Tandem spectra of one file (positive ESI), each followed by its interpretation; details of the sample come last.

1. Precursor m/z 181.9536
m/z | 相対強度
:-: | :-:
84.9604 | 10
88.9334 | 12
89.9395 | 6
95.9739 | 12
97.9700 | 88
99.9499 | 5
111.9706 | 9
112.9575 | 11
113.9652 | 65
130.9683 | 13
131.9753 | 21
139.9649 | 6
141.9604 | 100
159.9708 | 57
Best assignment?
Reads as inorganic or metal-containing ion. Retention time: 901 s.

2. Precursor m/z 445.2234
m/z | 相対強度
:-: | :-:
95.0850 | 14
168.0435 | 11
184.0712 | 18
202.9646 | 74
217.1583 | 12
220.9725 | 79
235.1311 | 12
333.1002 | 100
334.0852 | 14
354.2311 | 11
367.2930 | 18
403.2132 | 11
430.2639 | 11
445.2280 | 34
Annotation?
Neutral losses: C2H2O to 403.2132. C20H38NaO7S+; most likely C20H38O7S as [M+Na]+. No structure assigned. Retention time: 509 s.

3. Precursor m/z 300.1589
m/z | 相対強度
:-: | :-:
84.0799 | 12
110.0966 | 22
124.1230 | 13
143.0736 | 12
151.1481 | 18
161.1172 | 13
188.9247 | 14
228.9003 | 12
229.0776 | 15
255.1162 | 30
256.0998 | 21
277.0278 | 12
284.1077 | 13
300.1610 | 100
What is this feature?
Ion formula probably C18H22NO3+. A better scan would help confirm this. Some main peaks are unassigned, so the spectrum may be mixed. Retention time: 234 s.

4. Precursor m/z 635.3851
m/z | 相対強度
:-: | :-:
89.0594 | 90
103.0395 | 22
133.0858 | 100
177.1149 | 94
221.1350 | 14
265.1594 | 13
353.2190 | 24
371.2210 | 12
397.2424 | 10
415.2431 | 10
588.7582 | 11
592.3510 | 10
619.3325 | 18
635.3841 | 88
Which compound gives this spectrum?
[M+H]+ of C28H58O15, probably HO-PEG14-OH, OCCOCCOCCOCCOCCOCCOCCOCCOCCOCCOCCOCCOCCOCCO. Retention time: 212 s.
Possible structures for C28H58O15 [M+H]+ (probability): HO-PEG14-OH, OCCOCCOCCOCCOCCOCCOCCOCCOCCOCCOCCOCCOCCOCCO: 0.85; other: 0.15

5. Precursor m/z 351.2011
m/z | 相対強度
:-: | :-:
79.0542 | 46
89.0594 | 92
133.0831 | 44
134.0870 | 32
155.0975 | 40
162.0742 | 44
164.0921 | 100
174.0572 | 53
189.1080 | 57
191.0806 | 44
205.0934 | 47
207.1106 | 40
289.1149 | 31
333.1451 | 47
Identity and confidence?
Small ions: 164.0921 C6H14NO4+, 89.0594 C4H9O2+, 79.0542 C6H7+. Often a marker: 89.0594 (polyethylene glycol unit); isomers are possible. No confident formula. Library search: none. Retention time: 218 s.

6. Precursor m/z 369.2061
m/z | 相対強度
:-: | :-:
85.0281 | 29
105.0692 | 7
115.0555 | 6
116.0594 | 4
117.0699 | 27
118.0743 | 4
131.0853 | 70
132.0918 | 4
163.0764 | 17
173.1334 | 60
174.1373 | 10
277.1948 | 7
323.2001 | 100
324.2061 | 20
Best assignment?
Neutral losses: CH2O2 to 323.2001. C23H29O4+; most likely C23H28O4 as [M+H]+. No structure assigned. Retention time: 437 s.
Possible structures for C23H28O4 [M+H]+ (probability): CC(C(=O)O)c1ccc(CCCCCc2ccc(C(C)C(=O)O)cc2)cc1: 0.12; 2-[4-[7-[4-(carboxymethyl)phenyl]heptyl]phenyl]acetic acid, O=C(O)Cc1ccc(CCCCCCCc2ccc(CC(=O)O)cc2)cc1: 0.06; other: 0.82

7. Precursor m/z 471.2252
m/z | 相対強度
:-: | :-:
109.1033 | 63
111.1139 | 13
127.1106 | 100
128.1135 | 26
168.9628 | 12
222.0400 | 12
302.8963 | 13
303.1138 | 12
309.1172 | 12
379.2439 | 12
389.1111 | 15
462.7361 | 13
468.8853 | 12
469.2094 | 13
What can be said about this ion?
No confident formula. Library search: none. Retention time: 244 s.

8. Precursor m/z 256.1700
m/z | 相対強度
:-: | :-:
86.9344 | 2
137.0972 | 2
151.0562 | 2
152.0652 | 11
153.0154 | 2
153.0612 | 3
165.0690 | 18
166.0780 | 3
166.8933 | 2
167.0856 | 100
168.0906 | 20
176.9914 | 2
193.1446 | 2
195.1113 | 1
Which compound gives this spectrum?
Ranked ion formulas (unconfirmed): C17H22NO+ 0.21. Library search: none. Retention time: 258 s.

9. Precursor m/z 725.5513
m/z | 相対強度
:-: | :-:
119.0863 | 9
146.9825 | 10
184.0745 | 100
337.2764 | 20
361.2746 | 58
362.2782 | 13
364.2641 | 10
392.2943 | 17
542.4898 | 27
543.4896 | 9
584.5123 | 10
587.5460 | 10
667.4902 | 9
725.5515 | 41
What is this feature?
Small ions: 119.0863 C9H11+. No confident formula. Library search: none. Retention time: 870 s.

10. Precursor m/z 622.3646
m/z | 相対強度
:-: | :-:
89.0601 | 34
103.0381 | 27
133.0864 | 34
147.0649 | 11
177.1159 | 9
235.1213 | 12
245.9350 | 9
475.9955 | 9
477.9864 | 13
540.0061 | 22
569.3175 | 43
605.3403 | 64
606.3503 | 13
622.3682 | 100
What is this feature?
Ion formula probably C26H56NO15+. Another ion of the same compound would help confirm this. Retention time: 209 s.

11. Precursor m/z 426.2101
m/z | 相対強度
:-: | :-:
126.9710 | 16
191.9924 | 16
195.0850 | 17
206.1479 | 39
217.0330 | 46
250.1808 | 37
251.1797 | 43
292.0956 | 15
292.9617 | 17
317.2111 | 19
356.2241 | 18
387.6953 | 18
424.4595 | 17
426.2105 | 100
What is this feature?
Ion formula probably C19H33NNaO8+. A better scan would help confirm this. Retention time: 269 s.

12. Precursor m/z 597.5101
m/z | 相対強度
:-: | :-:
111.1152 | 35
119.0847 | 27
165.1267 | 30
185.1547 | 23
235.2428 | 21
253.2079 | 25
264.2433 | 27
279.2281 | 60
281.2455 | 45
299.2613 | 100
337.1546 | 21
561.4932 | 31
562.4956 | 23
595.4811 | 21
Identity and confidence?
Ion formula probably C36H69O6+. A better scan would help confirm this. Some main peaks are unassigned, so the spectrum may be mixed. Retention time: 772 s.

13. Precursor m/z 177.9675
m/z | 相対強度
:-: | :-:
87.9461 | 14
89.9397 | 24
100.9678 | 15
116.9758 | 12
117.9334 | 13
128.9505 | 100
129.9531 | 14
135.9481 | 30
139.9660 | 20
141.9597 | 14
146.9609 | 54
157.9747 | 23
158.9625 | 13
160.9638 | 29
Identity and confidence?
Reads as inorganic or metal-containing ion. Retention time: 900 s.

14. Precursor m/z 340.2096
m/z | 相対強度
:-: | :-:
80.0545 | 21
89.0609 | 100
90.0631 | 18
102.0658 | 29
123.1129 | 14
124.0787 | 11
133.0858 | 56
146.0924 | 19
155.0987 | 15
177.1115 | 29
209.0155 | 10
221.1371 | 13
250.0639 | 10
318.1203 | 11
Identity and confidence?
Small ions: 146.0924 C5H12N3O2+, 133.0858 C6H13O3+, 102.0658 C3H8N3O+. Often a marker: 133.0858 (polyethylene glycol unit); isomers are possible. No confident formula. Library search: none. Retention time: 219 s.

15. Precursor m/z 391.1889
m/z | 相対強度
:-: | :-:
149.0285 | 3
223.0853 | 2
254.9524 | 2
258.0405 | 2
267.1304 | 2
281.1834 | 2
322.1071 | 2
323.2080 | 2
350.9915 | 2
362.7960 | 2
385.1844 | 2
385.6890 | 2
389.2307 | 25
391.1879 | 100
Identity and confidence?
The ion is C23H28NaO4+. Another ion of the same compound would help confirm this. Retention time: 437 s.

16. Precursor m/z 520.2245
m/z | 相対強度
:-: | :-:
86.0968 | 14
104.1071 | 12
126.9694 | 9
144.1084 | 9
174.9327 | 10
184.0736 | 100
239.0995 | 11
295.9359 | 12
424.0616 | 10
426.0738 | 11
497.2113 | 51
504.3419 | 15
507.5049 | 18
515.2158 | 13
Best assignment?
Small ions: 104.1071 C5H14NO+, 86.0968 C5H12N+. No confident formula. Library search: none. Retention time: 507 s.

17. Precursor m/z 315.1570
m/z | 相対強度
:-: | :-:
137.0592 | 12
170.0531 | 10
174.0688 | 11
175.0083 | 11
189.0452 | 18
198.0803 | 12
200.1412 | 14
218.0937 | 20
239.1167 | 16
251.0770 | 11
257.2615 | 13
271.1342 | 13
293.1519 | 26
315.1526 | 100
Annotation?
No confident formula. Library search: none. Retention time: 207 s.

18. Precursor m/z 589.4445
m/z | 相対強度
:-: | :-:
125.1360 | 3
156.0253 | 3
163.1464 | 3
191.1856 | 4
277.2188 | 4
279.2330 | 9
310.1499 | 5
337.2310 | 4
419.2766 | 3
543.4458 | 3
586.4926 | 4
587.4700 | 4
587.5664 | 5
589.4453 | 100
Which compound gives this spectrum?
No confident formula. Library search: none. Retention time: 720 s.

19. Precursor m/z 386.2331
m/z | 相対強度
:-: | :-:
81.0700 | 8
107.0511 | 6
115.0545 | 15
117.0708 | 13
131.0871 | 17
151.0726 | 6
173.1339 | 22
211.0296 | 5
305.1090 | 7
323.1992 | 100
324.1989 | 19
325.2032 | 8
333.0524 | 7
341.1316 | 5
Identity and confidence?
Ion formula probably C23H32NO4+. Retention time: 437 s.

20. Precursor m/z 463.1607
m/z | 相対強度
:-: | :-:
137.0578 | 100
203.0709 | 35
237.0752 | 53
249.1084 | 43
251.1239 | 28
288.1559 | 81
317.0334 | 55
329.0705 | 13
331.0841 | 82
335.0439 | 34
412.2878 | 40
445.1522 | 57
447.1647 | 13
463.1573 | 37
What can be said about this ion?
No confident formula. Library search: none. Retention time: 255 s.

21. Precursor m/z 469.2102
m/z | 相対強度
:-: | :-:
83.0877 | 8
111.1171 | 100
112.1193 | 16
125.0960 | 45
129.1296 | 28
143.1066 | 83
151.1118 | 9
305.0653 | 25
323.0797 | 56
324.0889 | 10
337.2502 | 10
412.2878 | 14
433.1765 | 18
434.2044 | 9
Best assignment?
Small ions: 151.1118 C10H15O+, 143.1066 C8H15O2+, 125.0960 C8H13O+, 111.1171 C8H15+. No confident formula. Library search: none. Retention time: 280 s.

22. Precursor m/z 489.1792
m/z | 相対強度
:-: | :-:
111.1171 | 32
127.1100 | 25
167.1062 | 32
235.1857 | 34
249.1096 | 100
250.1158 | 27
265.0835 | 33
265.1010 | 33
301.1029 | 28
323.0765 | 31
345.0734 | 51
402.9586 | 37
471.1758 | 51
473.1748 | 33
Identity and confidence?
Small ions: 111.1171 C8H15+. No confident formula. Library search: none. Retention time: 285 s.

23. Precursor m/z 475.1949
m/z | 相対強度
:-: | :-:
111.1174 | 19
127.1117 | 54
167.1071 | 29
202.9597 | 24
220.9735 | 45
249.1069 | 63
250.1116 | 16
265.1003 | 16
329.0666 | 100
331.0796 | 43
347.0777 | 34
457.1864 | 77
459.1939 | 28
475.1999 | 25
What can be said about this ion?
Small ions: 167.1071 C10H15O2+, 127.1117 C8H15O+, 111.1174 C8H15+. No confident formula. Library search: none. Retention time: 290 s.

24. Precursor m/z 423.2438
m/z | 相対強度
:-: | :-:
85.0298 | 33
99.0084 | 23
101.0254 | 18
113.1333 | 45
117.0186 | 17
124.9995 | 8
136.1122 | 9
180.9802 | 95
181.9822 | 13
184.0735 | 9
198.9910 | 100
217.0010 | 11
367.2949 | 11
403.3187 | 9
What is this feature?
Small ions: 136.1122 C9H14N+, 117.0186 C4H5O4+, 113.1333 C8H17+, 99.0084 C4H3O3+. No confident formula. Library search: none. Retention time: 508 s.

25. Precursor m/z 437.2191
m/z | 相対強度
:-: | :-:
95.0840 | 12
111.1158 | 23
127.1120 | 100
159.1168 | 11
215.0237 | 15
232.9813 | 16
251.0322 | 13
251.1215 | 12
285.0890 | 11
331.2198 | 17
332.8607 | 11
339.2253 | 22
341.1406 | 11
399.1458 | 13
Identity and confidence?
Small ions: 159.1168 C12H15+, 127.1120 C8H15O+. No confident formula. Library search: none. Retention time: 289 s.

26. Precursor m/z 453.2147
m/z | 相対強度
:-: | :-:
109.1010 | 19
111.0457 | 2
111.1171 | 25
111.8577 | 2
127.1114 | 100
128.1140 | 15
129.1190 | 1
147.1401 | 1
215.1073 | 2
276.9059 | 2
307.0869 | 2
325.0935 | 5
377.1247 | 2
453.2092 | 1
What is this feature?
Small ions: 111.1171 C8H15+, 109.1010 C8H13+. No confident formula. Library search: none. Retention time: 291 s.

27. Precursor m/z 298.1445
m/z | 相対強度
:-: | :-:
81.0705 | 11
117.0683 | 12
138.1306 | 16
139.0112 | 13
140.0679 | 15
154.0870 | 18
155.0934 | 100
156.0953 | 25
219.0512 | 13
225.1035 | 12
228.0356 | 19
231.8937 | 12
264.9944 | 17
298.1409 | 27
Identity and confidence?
Ion formula probably C18H20NO3+. A better scan would help confirm this. Some main peaks are unassigned, so the spectrum may be mixed. Retention time: 229 s.

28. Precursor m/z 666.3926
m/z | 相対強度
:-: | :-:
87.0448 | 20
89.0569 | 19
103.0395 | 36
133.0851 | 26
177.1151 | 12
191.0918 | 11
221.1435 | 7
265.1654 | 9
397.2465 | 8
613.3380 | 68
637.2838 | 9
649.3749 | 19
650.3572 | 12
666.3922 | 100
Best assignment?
Small ions: 103.0395 C4H7O3+. No confident formula. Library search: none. Retention time: 214 s.

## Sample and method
Source: Homo sapiens
Instrument: maXis 4G
Preparation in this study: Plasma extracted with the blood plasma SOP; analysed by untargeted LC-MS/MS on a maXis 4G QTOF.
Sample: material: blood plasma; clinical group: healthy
Data set: Nobel twin study blood plasma
